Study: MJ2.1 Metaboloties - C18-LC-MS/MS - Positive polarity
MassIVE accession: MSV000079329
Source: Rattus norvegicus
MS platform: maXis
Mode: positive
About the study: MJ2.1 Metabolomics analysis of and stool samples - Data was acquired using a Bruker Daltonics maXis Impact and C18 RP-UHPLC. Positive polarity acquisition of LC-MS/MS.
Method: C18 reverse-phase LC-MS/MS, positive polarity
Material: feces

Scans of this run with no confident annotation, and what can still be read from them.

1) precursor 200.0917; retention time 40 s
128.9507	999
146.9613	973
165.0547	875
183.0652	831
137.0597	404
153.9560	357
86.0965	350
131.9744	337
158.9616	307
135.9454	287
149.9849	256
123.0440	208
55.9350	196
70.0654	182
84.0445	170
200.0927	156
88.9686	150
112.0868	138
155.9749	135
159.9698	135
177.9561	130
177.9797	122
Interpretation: Tentative composition C9H14NO4+. Much of the strong signal is not assigned to this ion.

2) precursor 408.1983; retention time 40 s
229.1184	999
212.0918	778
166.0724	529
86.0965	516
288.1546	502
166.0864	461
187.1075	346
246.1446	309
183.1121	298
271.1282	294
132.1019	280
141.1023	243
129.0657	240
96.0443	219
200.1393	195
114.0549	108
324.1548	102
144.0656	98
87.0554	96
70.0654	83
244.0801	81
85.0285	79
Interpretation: Tentative composition C16H30N3O9+.
Peak formulas, by exact mass: 70.0654: C4H8N+ | 85.0285: C4H5O2+ | 86.0965: C5H12N+ | 87.0554: C3H7N2O+ | 96.0443: C5H6NO+ | 114.0549: C5H8NO2+ | 129.0657: C5H9N2O2+ | 132.1019: C6H14NO2+ | 141.1023: C7H13N2O+ | 144.0656: C6H10NO3+ | 166.0864: C9H12NO2+ | 183.1121: C9H15N2O2+ | 187.1075: C8H15N2O3+ | 200.1393: C9H18N3O2+ | 212.0918: C10H14NO4+ | 229.1184: C10H17N2O4+ | 246.1446: C10H20N3O4+ | 271.1282: C12H19N2O5+ | 288.1546: C12H22N3O5+ | 324.1548: C15H22N3O5+ (loss of CH8O4)

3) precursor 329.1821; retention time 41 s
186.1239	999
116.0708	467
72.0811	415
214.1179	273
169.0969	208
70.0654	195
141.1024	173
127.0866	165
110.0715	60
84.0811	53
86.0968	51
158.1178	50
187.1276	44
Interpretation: [M+H]+ of C14H24N4O5; a weak lead is Asn-Val-Pro, CC(C)C(NC(=O)C(N)CC(N)=O)C(=O)N1CCCC1C(=O)O or something close to it. Class: Carboxylic acids and derivatives.
Ranked candidates for C14H24N4O5 [M+H]+: Asn-Val-Pro, CC(C)C(NC(=O)C(N)CC(N)=O)C(=O)N1CCCC1C(=O)O (61%) | not listed (39%)
Peak formulas, by exact mass: 70.0654: C4H8N+ | 72.0811: C4H10N+ | 84.0811: C5H10N+ | 86.0968: C5H12N+ | 110.0715: C5H8N3+ | 116.0708: C5H10NO2+ | 127.0866: C6H11N2O+ | 141.1024: C7H13N2O+ | 158.1178: C8H16NO2+ | 169.0969: C8H13N2O2+ | 186.1239: C8H16N3O2+ | 214.1179: C9H16N3O3+

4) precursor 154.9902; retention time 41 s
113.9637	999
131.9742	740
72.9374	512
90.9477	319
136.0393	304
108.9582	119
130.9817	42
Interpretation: Reads as inorganic or metal-containing ion.

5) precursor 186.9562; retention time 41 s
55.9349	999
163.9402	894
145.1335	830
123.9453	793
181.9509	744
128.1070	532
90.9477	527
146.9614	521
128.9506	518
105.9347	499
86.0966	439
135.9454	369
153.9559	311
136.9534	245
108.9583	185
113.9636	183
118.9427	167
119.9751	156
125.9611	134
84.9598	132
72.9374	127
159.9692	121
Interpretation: Reads as inorganic or metal-containing ion.

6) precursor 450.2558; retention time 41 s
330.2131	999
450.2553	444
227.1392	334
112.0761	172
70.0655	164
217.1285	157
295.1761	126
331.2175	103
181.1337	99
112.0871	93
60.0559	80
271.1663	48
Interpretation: Tentative composition C18H36N5O8+. This scan alone may not settle the call.
Peak formulas, by exact mass: 70.0655: C4H8N+ | 112.0761: C6H10NO+ | 112.0871: C5H10N3+ | 181.1337: C10H17N2O+ | 217.1285: C8H17N4O3+ | 227.1392: C11H19N2O3+ | 271.1663: C13H23N2O4+ | 295.1761: C13H27O7+ | 330.2131: C14H28N5O4+ | 450.2553: precursor

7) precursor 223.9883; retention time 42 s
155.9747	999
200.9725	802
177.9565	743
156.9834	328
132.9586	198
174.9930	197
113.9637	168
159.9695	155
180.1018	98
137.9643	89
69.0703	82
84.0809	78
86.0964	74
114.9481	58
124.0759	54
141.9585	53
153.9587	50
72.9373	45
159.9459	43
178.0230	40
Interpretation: Reads as inorganic or metal-containing ion.

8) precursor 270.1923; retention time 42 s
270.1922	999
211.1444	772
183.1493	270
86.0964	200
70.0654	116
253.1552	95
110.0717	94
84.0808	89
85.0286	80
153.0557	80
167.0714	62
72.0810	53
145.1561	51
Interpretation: Likely formula C12H23N5O2 ([M+H]+, ion C12H24N5O2+). Class: Carboxylic acids and derivatives.
Ranked candidates for C12H23N5O2 [M+H]+: cyclo(L-Leu-Arg), CC(C)CC1NC(=O)C(CCCNC(=N)N)NC1=O (48%) | CCC(C)C1NC(=O)C(CCCNC(=N)N)NC1=O (in silico) (5%) | not listed (47%)
Peak formulas, by exact mass: 70.0654: C4H8N+ | 72.0810: C4H10N+ | 84.0808: C5H10N+ | 85.0286: C4H5O2+ | 86.0964: C5H12N+ | 110.0717: C5H8N3+ | 183.1493: C10H19N2O+ (loss of C2H5N3O) | 211.1444: C11H19N2O2+ (loss of CH5N3) | 270.1922: precursor
